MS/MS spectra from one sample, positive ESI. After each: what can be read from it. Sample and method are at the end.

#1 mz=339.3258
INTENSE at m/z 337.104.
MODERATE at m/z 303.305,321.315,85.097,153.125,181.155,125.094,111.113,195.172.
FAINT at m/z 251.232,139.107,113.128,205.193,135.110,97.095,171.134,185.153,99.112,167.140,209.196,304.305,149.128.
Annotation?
Ion formula probably C22H43O2+. Some main peaks are unassigned, so the spectrum may be mixed. RT 325 s.

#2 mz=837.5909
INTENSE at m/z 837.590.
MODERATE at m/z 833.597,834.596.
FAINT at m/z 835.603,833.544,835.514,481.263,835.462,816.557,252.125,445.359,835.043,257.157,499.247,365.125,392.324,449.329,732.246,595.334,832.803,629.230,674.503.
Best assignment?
Ion formula probably C42H86NaO14+. Another ion of the same compound would help confirm this. RT 336 s.

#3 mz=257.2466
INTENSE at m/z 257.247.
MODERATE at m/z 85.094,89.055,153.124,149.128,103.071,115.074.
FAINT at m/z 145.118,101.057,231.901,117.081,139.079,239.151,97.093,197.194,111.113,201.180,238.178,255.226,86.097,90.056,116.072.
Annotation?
Not annotated. RT 327 s.

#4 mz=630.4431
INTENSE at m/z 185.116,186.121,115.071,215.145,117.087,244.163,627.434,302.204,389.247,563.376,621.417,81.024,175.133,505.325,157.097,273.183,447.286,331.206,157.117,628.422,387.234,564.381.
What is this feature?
Ion formula probably C36H60N3O6+. This spectrum alone may not be enough to confirm it. RT 335 s.

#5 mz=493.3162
INTENSE at m/z 251.054 [C12H11O6+],363.182 [C20H27O6+].
MODERATE at m/z 364.179,219.025,252.060.
FAINT at m/z 189.013,491.302,175.033,191.028,491.364,207.027,311.233,151.147,477.328.
What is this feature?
Tentatively Sinapic acid, CCCCC(CC)COC(=O)C(=Cc1cc(OC)c(O)c(OC)c1)C(=O)OCC(CC)CCCC (C28H44O7, [M+H]+). RT 335 s.
Possible structures for C28H44O7 [M+H]+ (probability): 0.53 Sinapic acid, CCCCC(CC)COC(=O)C(=Cc1cc(OC)c(O)c(OC)c1)C(=O)OCC(CC)CCCC; 0.25 CCCCCCCCOC(=O)C(=Cc1cc(OC)c(O)c(OC)c1)C(=O)OCCCCCCCC; 0.22 not listed

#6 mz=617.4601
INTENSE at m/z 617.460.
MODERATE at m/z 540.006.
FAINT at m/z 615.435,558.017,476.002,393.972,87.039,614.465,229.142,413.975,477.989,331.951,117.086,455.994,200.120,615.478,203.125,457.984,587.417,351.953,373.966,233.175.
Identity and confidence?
Ion formula probably C32H66NaO9+. Another ion of the same compound would help confirm this. RT 339 s.

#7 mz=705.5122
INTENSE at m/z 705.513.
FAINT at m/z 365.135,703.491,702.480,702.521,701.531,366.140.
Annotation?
Ion formula probably C36H74NaO11+. Another ion of the same compound would help confirm this. RT 337 s.

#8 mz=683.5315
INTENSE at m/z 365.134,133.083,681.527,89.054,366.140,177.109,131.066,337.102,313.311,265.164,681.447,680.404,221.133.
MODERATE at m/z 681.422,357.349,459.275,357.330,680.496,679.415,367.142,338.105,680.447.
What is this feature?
Ion formula probably C36H75O11+. Some main peaks are unassigned, so the spectrum may be mixed. RT 338 s.

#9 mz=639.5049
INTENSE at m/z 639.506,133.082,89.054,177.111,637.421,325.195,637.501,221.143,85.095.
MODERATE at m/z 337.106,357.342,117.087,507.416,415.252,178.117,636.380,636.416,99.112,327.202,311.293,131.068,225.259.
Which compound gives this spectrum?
Ion formula probably C34H71O10+. RT 339 s.

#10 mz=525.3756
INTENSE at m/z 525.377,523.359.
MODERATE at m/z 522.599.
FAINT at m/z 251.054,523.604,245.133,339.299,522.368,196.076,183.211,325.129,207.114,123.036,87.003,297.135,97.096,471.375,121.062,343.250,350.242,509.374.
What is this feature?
Likely formula C28H54O7 ([M+Na]+, ion C28H54NaO7+). RT 332 s.

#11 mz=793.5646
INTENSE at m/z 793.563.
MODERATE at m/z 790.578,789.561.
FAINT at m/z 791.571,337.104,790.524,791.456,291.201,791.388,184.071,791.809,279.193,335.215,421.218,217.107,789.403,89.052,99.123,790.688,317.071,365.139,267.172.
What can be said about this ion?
The ion is C40H82NaO13+. Another ion of the same compound would help confirm this. RT 337 s.

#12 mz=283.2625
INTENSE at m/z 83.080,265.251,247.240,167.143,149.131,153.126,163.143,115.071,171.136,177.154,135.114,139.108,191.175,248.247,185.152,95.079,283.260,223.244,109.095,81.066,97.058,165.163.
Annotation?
The ion is C18H35O2+. Some main peaks are unassigned, so the spectrum may be mixed. RT 331 s.

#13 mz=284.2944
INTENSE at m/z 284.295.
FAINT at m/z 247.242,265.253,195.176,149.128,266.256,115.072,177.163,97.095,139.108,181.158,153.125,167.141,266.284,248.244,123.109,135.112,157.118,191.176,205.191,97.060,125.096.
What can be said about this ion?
Ion formula probably C18H38NO+. RT 331 s.

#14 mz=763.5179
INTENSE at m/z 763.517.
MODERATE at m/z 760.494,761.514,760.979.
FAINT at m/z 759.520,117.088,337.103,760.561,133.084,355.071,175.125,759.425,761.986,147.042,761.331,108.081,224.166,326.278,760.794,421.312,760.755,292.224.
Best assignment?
Ion formula probably C42H77NaO8P+. Another ion of the same compound would help confirm this. RT 323 s.

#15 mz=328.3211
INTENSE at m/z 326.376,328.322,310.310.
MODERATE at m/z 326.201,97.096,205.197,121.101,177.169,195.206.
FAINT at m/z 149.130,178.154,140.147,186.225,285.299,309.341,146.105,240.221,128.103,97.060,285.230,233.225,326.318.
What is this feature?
Ion formula probably C20H42NO2+. RT 335 s.

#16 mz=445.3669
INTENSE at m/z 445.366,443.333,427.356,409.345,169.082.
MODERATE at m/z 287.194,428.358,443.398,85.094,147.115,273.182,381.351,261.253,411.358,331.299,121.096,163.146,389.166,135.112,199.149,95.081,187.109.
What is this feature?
Ion formula probably C29H49O3+. RT 336 s.

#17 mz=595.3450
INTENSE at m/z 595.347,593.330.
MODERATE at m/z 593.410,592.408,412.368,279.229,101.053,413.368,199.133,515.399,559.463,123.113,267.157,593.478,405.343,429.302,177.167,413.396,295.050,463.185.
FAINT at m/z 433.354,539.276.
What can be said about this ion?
Ion formula probably C30H52NaO10+. Another ion of the same compound would help confirm this. RT 337 s.

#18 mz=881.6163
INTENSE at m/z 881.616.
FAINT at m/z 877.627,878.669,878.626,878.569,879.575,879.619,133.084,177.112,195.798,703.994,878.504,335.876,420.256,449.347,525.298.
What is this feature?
Ion formula probably C44H90NaO15+. Another ion of the same compound would help confirm this. RT 334 s.

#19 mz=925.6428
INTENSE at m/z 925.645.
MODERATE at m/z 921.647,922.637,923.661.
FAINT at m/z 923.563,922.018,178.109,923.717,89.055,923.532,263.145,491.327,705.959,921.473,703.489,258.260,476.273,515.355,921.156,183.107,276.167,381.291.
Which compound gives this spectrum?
Ion formula probably C46H94NaO16+. Another ion of the same compound would help confirm this. RT 334 s.

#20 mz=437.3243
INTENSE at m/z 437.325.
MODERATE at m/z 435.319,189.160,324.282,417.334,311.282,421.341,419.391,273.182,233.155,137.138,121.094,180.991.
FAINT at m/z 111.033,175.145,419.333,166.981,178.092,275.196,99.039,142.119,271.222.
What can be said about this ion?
Ion formula probably C24H46NaO5+. Another ion of the same compound would help confirm this. RT 334 s.

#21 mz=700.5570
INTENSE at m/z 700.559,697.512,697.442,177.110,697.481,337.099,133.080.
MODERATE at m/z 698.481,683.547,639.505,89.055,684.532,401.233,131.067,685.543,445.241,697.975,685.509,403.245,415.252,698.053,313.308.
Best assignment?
Ion formula probably C36H78NO11+. RT 338 s.

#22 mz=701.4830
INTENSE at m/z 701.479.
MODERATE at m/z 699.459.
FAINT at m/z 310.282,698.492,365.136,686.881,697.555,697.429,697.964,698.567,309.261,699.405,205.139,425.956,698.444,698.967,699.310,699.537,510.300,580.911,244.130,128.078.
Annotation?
Ion formula probably C36H70NaO11+. A better scan would help confirm this. RT 329 s.

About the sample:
Species: Homo sapiens
MS platform: maXis
Study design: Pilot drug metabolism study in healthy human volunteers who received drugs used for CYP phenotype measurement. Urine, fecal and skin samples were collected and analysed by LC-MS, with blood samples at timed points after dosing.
Material: skin
Clinical group: healthy
Project: DrugMetabolism
Tags: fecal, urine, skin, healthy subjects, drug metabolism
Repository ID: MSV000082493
